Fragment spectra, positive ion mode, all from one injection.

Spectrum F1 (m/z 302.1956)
below 15%: [128.107 [C7H14NO+], 112.100, 95.086, 84.081 [C5H10N+], 81.070 [C6H9+]]
above 15% of base peak: [302.196 [C15H28NO5+ (precursor)], 123.117 [C9H15+], 102.091 [C5H12NO+]]
-> [M+H]+ of C15H27NO5; best candidate, uncertain: CC1(C)CC(OC(=O)CCC(=O)O)CC(C)(C)N1CCO. Estimated probability 0.65. Eluted at 6.1 min.
Ranked candidates for C15H27NO5 [M+H]+: CC1(C)CC(OC(=O)CCC(=O)O)CC(C)(C)N1CCO, p=65%; CC1(C)CC(O)CC(C)(C)N1CCOC(=O)CCC(=O)O, p=5%; CCON1C(C)(C)CC(OC(=O)CCC(=O)O)CC1(C)C, p=4%; CC(O)N1C(C)(C)CC(OC(=O)CCC(=O)O)CC1(C)C, p=3%; other, p=23%

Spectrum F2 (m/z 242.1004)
below 15%: [224.129, 224.091, 196.097, 153.052 [C6H10NaO3+], 129.103, 124.076 [C7H10NO+], 122.060 [C7H8NO+], 112.037 [C3H7NNaO2+], 98.060 [C5H8NO+], 95.032, 93.070 [C7H9+], 84.081 [C5H10N+], 81.034 [C5H5O+]]
above 15% of base peak: [242.100 [C9H17NNaO5+ (precursor)]]
-> Likely pantothenic acid, CC(C)(CO)C(O)C(=O)NCCC(=O)O (C9H17NO5, [M+Na]+). Estimated probability 0.82. Eluted at 6.5 min.
Ranked candidates for C9H17NO5 [M+Na]+: pantothenic acid, CC(C)(CO)C(O)C(=O)NCCC(=O)O, p=82%; other, p=18%

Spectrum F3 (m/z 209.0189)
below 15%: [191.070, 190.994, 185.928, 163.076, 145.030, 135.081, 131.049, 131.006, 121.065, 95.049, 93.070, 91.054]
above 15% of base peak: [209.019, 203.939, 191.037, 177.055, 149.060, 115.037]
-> Composition C4H11NaO6P+; not identified further. This scan alone may not settle the call. Some main peaks are unassigned, so the spectrum may be mixed. Eluted at 6.0 min.

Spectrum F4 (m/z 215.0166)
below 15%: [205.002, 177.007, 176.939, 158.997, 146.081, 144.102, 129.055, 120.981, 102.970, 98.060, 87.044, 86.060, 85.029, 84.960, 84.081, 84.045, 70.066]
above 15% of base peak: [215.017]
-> Low-mass fragments fit 87.044 C4H7O2+, 85.029 C4H5O2+. No formula scored well. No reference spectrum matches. Eluted at 6.1 min.

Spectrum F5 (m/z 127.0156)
below 15%: [116.995, 110.024, 109.065, 97.029, 85.029, 84.081, 83.049, 83.013, 81.070, 71.050]
above 15% of base peak: [109.029, 99.044, 98.984 [H4O4P+], 81.034]
-> Likely Ethyl dihydrogen phosphate, CCOP(=O)(O)O (C2H7O4P, [M+H]+). Estimated probability 0.79. Eluted at 6.8 min.
Ranked candidates for C2H7O4P [M+H]+: Ethyl dihydrogen phosphate, CCOP(=O)(O)O, p=79%; other, p=21%

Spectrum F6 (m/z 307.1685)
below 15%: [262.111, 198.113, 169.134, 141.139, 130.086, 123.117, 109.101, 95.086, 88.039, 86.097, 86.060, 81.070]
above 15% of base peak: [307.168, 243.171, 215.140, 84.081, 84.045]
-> Tentative formulas, best first: C13H27N2O4S+ (100% of fragment height). Top candidate: [M+H]+ of C13H26N2O4S. If C13H27N2O4S+: main product ions: 243.171 C12H23N2O3+, 215.140 C10H19N2O3+, 169.134 C9H17N2O+, 141.139 C8H17N2+, 86.097 C5H12N+, 86.060 C4H8NO+, 84.081 C5H10N+, 84.045 C4H6NO+. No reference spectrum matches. Eluted at 6.6 min.

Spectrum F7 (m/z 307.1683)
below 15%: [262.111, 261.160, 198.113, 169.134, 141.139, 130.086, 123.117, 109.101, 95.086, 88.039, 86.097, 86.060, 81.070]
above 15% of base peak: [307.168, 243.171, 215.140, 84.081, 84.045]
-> Tentative formulas, best first: C13H27N2O4S+ (98% of fragment height). Top candidate: [M+H]+ of C13H26N2O4S. If C13H27N2O4S+: peaks explained: 262.111 C11H20NO4S+, 243.171 C12H23N2O3+, 215.140 C10H19N2O3+, 169.134 C9H17N2O+, 141.139 C8H17N2+, 95.086 C7H11+, 86.097 C5H12N+, 86.060 C4H8NO+, 84.081 C5H10N+, 84.045 C4H6NO+, 81.070 C6H9+. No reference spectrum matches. Eluted at 6.0 min.

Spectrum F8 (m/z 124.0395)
below 15%: [112.040, 106.065, 96.081, 96.045 [C5H6NO+], 82.065, 81.070, 81.058, 80.050 [C5H6N+], 79.055]
above 15% of base peak: [124.040 [C6H6NO2+ (precursor)]]
-> C6H6NO2+; most likely C6H5NO2 as [M+H]+. No structure assigned. Estimated probability 0.76. Eluted at 6.6 min.

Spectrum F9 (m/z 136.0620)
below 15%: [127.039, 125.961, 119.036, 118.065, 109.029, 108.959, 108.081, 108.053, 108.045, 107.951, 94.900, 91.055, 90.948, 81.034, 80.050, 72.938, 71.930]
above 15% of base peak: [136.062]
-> Composition C5H6N5+; not identified further. Eluted at 6.6 min.

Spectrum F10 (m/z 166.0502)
below 15%: [151.027 [C7H5NO3+•], 149.096, 148.076, 143.927, 138.091, 138.055 [C7H8NO2+], 136.076, 131.086, 124.076, 123.044 [C7H7O2+], 122.060 [C7H8NO+], 120.081, 110.060 [C6H8NO+], 108.045 [C6H6NO+], 107.906, 95.049 [C6H7O+], 80.050 [C5H6N+]]
above 15% of base peak: [166.050 [C8H8NO3+ (precursor)]]
-> C8H8NO3+; most likely C8H7NO3 as [M+H]+. No structure assigned. Estimated probability 0.86. Eluted at 6.3 min.
Ranked candidates for C8H7NO3 [M+H]+: Coixol, COc1ccc2nc(O)oc2c1, p=45%; 5-methoxy-3H-1,3-benzoxazol-2-one, COc1ccc2oc(=O)[nH]c2c1, p=11%; other, p=44%

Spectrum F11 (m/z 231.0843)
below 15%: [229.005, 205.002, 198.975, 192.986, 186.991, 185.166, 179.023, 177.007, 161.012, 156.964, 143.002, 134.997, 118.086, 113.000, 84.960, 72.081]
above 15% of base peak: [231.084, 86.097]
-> Low-mass fragments fit 72.081 C4H10N+. No formula scored well. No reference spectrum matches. Eluted at 6.0 min.

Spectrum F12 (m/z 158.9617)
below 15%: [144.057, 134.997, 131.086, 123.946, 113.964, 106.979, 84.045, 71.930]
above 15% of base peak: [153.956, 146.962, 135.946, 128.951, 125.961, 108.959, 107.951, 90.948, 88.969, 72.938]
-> Reads as inorganic or metal-containing ion. Estimated probability 0.80. Eluted at 6.7 min.

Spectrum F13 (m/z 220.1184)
below 15%: [220.117 [C9H18NO5+ (precursor)], 202.107 [C9H16NO4+], 184.097 [C9H14NO3+], 136.062, 124.076, 116.034, 103.075, 102.055, 98.024, 85.065, 85.029 [C4H5O2+]]
above 15% of base peak: [174.076 [C7H12NO4+], 156.066 [C7H10NO3+], 128.071 [C6H10NO2+], 110.060 [C6H8NO+], 90.055 [C3H8NO2+], 84.045 [C4H6NO+], 82.065 [C5H8N+]]
-> Likely pantothenic acid, CC(C)(CO)C(O)C(=O)NCCC(=O)O or a close isomer (C9H17NO5, [M+H]+). Estimated probability 0.71. Eluted at 6.1 min.
Ranked candidates for C9H17NO5 [M+H]+: pantothenic acid, CC(C)(CO)C(O)C(=O)NCCC(=O)O, p=48%; other, p=52%

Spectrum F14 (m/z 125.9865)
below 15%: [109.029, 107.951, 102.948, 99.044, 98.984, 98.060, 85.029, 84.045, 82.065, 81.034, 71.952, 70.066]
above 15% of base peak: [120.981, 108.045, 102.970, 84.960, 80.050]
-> Probably not a sample metabolite as such: calcium adduct ion, CaC3H4NO2+. Estimated probability 0.65. Eluted at 6.6 min.

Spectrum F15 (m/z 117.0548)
below 15%: [99.008, 97.008, 94.944, 94.036, 91.055, 90.948, 89.024 [C3H5O3+], 76.933, 72.938]
above 15% of base peak: [117.055 [C5H9O3+ (precursor)], 115.054, 99.044 [C5H7O2+], 98.984, 81.034 [C5H5O+], 73.029 [C3H5O2+], 71.050 [C4H7O+], 71.013 [C3H3O2+], 70.995]
-> C5H9O3+; most likely C5H8O3 as [M+H]+. No structure assigned. Estimated probability 0.71. Eluted at 6.0 min.

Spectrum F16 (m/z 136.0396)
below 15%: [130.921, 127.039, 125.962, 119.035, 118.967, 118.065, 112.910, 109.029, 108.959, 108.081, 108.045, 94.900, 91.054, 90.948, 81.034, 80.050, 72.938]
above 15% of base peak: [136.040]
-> C7H6NO2+; most likely C7H5NO2 as [M+H]+. No structure assigned. Eluted at 6.5 min.

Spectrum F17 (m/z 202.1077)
below 15%: [156.102 [C8H14NO2+], 107.951, 98.024 [C4H4NO2+], 95.049 [C6H7O+], 73.029 [C3H5O2+], 72.045 [C3H6NO+]]
above 15% of base peak: [202.108 [C9H16NO4+ (precursor)], 184.097 [C9H14NO3+], 156.066 [C7H10NO3+], 149.961, 142.087 [C7H12NO2+], 125.961, 124.076 [C7H10NO+], 116.034 [C4H6NO3+], 108.959, 90.948, 72.938, 71.930]
-> [M+H-H2O]+ of C9H17NO5; a weak lead is pantothenic acid, CC(C)(CO)C(O)C(=O)NCCC(=O)O or something close to it. Estimated probability 0.59. Eluted at 6.6 min.
Ranked candidates for C9H17NO5 [M+H-H2O]+: pantothenic acid, CC(C)(CO)C(O)C(=O)NCCC(=O)O, p=45%; other, p=55%

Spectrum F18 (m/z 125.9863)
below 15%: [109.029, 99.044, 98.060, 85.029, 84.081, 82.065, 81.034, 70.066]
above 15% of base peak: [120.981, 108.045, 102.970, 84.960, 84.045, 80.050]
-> Probably not a sample metabolite as such: calcium adduct ion, CaC3H4NO2+. Estimated probability 0.65. Eluted at 6.1 min.

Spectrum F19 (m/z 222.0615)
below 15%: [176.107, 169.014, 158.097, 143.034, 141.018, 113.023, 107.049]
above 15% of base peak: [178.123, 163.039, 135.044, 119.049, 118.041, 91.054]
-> Best ion formula, uncertain: C7H12NO7+. This spectrum alone may not be enough to confirm it. Some main peaks are unassigned, so the spectrum may be mixed. Eluted at 6.0 min.

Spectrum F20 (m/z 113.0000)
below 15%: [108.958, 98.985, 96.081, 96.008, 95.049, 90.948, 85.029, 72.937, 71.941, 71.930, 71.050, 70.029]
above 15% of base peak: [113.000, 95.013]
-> Best ion formula, uncertain: CH6O4P+. This scan alone may not settle the call. Eluted at 6.4 min.

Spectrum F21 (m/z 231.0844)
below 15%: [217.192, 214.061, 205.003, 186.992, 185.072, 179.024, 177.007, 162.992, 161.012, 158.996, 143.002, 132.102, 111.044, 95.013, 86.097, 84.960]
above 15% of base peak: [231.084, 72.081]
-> Low-mass fragments fit 72.081 C4H10N+. No formula scored well. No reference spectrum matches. Eluted at 6.6 min.

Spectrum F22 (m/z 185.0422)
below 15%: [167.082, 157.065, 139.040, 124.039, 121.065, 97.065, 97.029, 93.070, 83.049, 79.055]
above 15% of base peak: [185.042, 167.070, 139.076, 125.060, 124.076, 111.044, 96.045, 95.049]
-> Best ion formula, uncertain: C6H10NaO5+. Eluted at 6.1 min.

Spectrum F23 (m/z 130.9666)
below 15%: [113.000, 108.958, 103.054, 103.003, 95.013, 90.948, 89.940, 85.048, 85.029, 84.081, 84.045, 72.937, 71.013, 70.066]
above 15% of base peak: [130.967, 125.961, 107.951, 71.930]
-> Reads as inorganic or metal-containing ion. Estimated probability 0.80. Eluted at 6.0 min.

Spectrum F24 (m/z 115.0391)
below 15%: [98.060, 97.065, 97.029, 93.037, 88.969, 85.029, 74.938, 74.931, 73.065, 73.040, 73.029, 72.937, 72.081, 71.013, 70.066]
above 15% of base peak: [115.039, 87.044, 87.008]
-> Neutral losses: H2O to 97.029, CO to 87.044, C2H4 to 87.008. Low-mass fragments fit 97.029 C5H5O2+, 87.044 C4H7O2+, 87.008 C3H3O3+, 73.029 C3H5O2+. No formula scored well. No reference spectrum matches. Eluted at 6.2 min.

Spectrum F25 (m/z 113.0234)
below 15%: [98.984, 96.008, 95.049, 85.028, 71.930, 71.049, 70.029]
above 15% of base peak: [113.023 [C5H5O3+ (precursor)], 95.013 [C5H3O2+]]
-> [M+H]+ of C5H4O3; a weak lead is 2-Furoic acid, O=C(O)c1ccco1 or something close to it. Likely class: Furans. Estimated probability 0.52. Eluted at 6.2 min.
Ranked candidates for C5H4O3 [M+H]+: 2-Furoic acid, O=C(O)c1ccco1, p=41%; 3-Furoic acid, O=C(O)c1ccoc1, p=3%; other, p=56%

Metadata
Study organism: Solanum lycopersicum
Instrument: Q Exactive
Sample: material: soil; method: Scherzo column, positive ESI, Q Exactive; extract: methanol-water (1:1)
Dataset: Tomato Endophyte Positive Mode
MassIVE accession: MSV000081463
